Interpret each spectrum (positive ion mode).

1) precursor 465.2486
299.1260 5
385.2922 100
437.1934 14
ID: [M+Na]+ of C20H42O8S; probably CCCCCCCCCCCCOCCOCCOCCOCCOS(=O)(=O)O or a near isomer. Class: Organic sulfuric acids and derivatives. Another ion of the same compound would help confirm this. (p = 0.71). It comes off at 640 s.
Fragment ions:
- 385.2922 C20H42NaO5+

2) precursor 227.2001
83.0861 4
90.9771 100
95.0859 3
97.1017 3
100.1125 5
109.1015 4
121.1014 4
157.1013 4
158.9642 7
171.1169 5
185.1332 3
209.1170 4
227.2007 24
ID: Ion formula probably C14H27O2+. Some main peaks are unassigned, so the spectrum may be mixed. It comes off at 632 s.

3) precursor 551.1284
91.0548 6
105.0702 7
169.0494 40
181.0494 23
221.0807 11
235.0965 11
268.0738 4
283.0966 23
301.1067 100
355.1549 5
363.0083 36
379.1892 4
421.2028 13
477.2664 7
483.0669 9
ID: Low-mass fragments fit 105.0702 C8H9+, 91.0548 C7H7+. It comes off at 639 s.

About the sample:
Source given for the study: environmental samples
Acquired on: Q Exactive
Preparation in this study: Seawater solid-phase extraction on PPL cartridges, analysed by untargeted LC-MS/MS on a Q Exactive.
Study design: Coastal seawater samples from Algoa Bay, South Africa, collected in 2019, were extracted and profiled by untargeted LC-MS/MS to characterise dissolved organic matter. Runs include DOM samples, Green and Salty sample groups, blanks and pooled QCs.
Extract: PPL solid-phase extraction
Material: coastal sea water DOM
Study: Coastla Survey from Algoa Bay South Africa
